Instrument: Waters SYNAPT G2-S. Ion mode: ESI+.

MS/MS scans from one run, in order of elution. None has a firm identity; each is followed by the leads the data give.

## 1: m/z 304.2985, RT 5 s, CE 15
strong (>30%): 212.2364 [C14H30N+ (loss of C7H8)] 304.2998 [precursor]
medium (5-30%): 141.0543 213.2423 262.1767
weak (<5%): 119.0878 122.0976 170.0789 250.1107 289.1010
Annotation: [M]+ of C21H38N; a weak lead is Benzododecinium, CCCCCCCCCCCC[N+](C)(C)Cc1ccccc1 or something close to it.
Chance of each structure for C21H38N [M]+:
- Benzododecinium, CCCCCCCCCCCC[N+](C)(C)Cc1ccccc1 0.56
- something else 0.44

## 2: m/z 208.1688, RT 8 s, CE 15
strong (>30%): 178.1226 [C11H16NO+ (loss of C2H6)] 192.1378 [C12H18NO+ (loss of CH4)] 193.1457 [C12H19NO+•] 208.1697 [precursor]
medium (5-30%): 154.0199 162.0901 176.1050 177.1135 194.1516
weak (<5%): 137.0845
Annotation: Tentative composition C13H22NO+.
Chance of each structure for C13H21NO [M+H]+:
- CC(C)(C)c1ccc(O)c(C(C)(C)C)n1 (in silico) 0.13
- something else 0.87

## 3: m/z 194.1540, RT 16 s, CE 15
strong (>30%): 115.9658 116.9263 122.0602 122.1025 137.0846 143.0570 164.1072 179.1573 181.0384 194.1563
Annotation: Formula: undetermined. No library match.

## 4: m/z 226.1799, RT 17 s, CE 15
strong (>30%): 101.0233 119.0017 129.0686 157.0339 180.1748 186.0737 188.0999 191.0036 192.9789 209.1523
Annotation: Tentative composition C13H24NO2+. Some main peaks are unassigned, so the spectrum may be mixed.

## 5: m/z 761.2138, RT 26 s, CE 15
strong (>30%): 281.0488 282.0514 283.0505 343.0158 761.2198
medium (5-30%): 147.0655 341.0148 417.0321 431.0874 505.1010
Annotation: Reads as siloxane background ion. A better scan would help confirm this.

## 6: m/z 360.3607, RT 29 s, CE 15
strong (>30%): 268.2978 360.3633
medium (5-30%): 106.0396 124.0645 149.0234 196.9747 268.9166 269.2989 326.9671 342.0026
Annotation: Tentative composition C25H46N+.

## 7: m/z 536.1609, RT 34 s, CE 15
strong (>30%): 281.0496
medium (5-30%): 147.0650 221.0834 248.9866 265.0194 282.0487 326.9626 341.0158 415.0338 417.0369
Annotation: Reads as siloxane background ion.

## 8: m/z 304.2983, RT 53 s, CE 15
strong (>30%): 212.2366 [C14H30N+ (loss of C7H8)] 304.2999 [precursor]
medium (5-30%): 144.0800 213.2392 225.0063 230.2461 245.2305 262.1846
weak (<5%): 143.0739 273.1591
Annotation: [M]+ of C21H38N; a weak lead is Benzododecinium, CCCCCCCCCCCC[N+](C)(C)Cc1ccccc1 or something close to it.
Chance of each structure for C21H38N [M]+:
- Benzododecinium, CCCCCCCCCCCC[N+](C)(C)Cc1ccccc1 0.32
- something else 0.68

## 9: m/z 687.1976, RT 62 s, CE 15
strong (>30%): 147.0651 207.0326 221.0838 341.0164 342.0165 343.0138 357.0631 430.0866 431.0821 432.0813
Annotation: Reads as siloxane background ion. A better scan would help confirm this.

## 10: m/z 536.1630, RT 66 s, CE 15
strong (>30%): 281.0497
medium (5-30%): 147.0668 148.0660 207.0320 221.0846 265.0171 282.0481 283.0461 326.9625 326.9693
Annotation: Reads as siloxane background ion.

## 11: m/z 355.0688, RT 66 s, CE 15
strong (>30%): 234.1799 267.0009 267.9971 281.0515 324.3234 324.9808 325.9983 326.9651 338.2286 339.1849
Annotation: Formula: undetermined. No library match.

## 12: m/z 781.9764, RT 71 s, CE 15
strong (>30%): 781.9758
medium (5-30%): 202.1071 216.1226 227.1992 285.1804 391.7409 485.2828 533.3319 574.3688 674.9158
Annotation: Formula: undetermined. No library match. The spectrum may be mixed.

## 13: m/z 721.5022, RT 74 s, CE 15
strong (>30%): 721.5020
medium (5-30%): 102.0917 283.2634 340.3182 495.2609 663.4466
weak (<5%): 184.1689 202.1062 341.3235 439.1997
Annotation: Tentative composition C44H70N2O4P+. This ion alone may not settle the call.

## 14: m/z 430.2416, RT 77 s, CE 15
strong (>30%): 159.0653 [C7H11O4+] 216.1230 [C10H18NO4+] 430.2411 [precursor]
medium (5-30%): 102.0918 [C5H12NO+] 115.0394 [C5H7O3+] 119.0858 [C9H11+] 123.1175 [C9H15+] 217.1268 242.1379 [C12H20NO4+ (loss of C9H16O4)]
weak (<5%): 107.0861
Annotation: Tentatively COC(=O)CCC(=O)OCCN1C(C)(C)CC(OC(=O)CCC(=O)OC)CC1(C)C (C21H35NO8, [M+H]+).
Chance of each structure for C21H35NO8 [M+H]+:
- COC(=O)CCC(=O)OCCN1C(C)(C)CC(OC(=O)CCC(=O)OC)CC1(C)C 0.52
- something else 0.48

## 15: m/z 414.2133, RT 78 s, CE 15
strong (>30%): 119.0860 [C9H11+]
medium (5-30%): 120.0893 414.2133 [precursor]
weak (<5%): 103.0543 107.0863 117.0706
Annotation: Tentative composition C21H33KN3O3+. This ion alone may not settle the call.

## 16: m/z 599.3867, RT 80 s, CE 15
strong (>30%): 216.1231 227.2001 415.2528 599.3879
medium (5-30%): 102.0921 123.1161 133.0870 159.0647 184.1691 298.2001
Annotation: Small ions: 133.0870 C6H13O3+, 102.0921 C5H12NO+. Possible markers: 133.0870 (polyethylene glycol unit). Formula: undetermined. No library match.

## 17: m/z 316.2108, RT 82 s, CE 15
strong (>30%): 102.0921 [C5H12NO+] 159.0654 [C7H11O4+ (loss of C9H19NO)] 216.1229 [C10H18NO4+ (loss of C6H12O)] 316.2111 [precursor]
medium (5-30%): 115.0388 [C5H7O3+] 123.1169 [C9H15+ (loss of C7H15NO5)] 176.0909 [C7H14NO4+ (loss of C9H16O)] 217.1268
weak (<5%): 100.0494 128.1064
Annotation: [M+H]+ of C16H29NO5; a weak lead is COC(=O)CCC(=O)OCCN1C(C)(C)CC(O)CC1(C)C or something close to it.
Chance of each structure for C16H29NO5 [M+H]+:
- COC(=O)CCC(=O)OCCN1C(C)(C)CC(O)CC1(C)C 0.37
- C=C(CC(=O)OC)OOCCN1C(C)(C)CC(O)CC1(C)C 0.06
- COC(=O)CCC(=O)OCCN1C(C)(C)CCC(O)C1(C)C 0.03
- something else 0.54

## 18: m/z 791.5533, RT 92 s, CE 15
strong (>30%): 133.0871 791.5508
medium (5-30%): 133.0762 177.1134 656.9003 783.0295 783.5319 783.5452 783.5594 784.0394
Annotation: Small ions: 133.0762 C8H9N2+. Formula: undetermined. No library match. The spectrum may be mixed.

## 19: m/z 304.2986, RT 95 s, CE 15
strong (>30%): 304.2988 [precursor]
medium (5-30%): 212.2366 [C14H30N+ (loss of C7H8)] 213.2407 256.2647
weak (<5%): 148.1117 [C10H14N+ (loss of C11H24)] 151.0580 178.9653 205.0964 262.1791 267.0006
Annotation: [M]+ of C21H38N; a weak lead is Benzododecinium, CCCCCCCCCCCC[N+](C)(C)Cc1ccccc1 or something close to it. Class: Benzene and substituted derivatives.
Chance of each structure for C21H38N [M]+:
- Benzododecinium, CCCCCCCCCCCC[N+](C)(C)Cc1ccccc1 0.56
- something else 0.44

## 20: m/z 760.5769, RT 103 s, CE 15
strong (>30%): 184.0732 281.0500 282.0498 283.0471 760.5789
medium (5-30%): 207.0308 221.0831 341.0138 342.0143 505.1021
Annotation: The ion is C42H83NO8P+. A better scan would help confirm this. The spectrum may be mixed.

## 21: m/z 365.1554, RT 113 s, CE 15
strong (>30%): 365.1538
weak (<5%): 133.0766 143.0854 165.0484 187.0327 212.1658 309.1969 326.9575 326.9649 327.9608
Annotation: Small ions: 143.0854 C11H11+. Formula: undetermined. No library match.

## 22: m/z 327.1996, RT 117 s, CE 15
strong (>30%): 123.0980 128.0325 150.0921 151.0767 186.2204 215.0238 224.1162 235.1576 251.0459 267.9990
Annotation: Small ions: 151.0767 C9H11O2+. Formula: undetermined. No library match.

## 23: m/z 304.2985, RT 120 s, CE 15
strong (>30%): 212.2368 [C14H30N+ (loss of C7H8)] 304.2985 [precursor]
medium (5-30%): 145.1004 [C11H13+ (loss of C10H25N)] 152.1288 188.9612 201.9497 202.1543 256.1330 283.2183 291.2985
Annotation: [M]+ of C21H38N; a weak lead is Benzododecinium, CCCCCCCCCCCC[N+](C)(C)Cc1ccccc1 or something close to it. Class: Benzene and substituted derivatives.
Chance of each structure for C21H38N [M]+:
- Benzododecinium, CCCCCCCCCCCC[N+](C)(C)Cc1ccccc1 0.56
- something else 0.44

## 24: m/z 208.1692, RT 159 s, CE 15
strong (>30%): 178.1228 [C11H16NO+ (loss of C2H6)] 192.1388 [C12H18NO+ (loss of CH4)] 193.1452 [C12H19NO+•] 208.1692 [precursor]
medium (5-30%): 136.0745 162.0906 163.0987 176.1069 177.1135 194.1486
Annotation: Tentative composition C13H22NO+.
Chance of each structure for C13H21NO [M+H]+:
- CC(C)(C)c1ccc(O)c(C(C)(C)C)n1 (in silico) 0.13
- something else 0.87

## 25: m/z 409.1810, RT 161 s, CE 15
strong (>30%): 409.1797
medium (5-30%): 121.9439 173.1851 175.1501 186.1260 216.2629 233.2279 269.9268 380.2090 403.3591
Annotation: Formula: undetermined. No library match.

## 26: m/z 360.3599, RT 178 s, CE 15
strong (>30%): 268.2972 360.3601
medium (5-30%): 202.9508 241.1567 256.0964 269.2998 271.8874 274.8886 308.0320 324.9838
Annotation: Tentative composition C25H46N+.

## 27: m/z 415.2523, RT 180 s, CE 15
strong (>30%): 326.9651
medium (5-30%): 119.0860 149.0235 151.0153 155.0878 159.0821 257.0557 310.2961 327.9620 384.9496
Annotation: Small ions: 119.0860 C9H11+. Formula: undetermined. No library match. The spectrum may be mixed.

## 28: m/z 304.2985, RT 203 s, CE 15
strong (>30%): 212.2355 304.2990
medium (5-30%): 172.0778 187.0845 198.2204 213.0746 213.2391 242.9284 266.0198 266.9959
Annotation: Tentative composition C21H38N+.

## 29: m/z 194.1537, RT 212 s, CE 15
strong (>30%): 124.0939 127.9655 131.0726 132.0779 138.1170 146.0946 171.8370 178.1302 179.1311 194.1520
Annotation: Formula: undetermined. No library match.

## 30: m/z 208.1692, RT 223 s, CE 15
strong (>30%): 192.1380 [C12H18NO+ (loss of CH4)] 193.1452 [C12H19NO+•] 208.1700 [precursor]
medium (5-30%): 136.0750 [C8H10NO+ (loss of C5H12)] 148.0746 162.0922 176.1069 177.1153 178.1216 193.1699
Annotation: Tentative composition C13H22NO+.
Chance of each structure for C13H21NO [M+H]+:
- CC(C)(C)c1ccc(O)c(C(C)(C)C)n1 (in silico) 0.13
- something else 0.87

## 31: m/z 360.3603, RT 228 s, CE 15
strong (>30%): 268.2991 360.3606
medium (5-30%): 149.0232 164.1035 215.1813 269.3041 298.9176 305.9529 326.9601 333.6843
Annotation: [M]+ of C25H46N; a weak lead is Cetalkonium, CCCCCCCCCCCCCCCC[N+](C)(C)Cc1ccccc1 or something close to it.

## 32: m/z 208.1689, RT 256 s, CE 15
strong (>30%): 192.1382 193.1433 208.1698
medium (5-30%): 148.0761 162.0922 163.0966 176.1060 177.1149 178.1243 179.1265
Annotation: Tentative composition C13H22NO+. A better scan would help confirm this.

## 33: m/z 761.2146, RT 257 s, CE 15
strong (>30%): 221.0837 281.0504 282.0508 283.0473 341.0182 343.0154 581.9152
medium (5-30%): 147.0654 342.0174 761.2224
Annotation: Reads as siloxane background ion.

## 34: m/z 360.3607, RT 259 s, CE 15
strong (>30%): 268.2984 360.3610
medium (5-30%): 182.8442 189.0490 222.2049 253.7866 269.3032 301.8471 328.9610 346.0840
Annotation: [M]+ of C25H46N; a weak lead is Cetalkonium, CCCCCCCCCCCCCCCC[N+](C)(C)Cc1ccccc1 or something close to it.
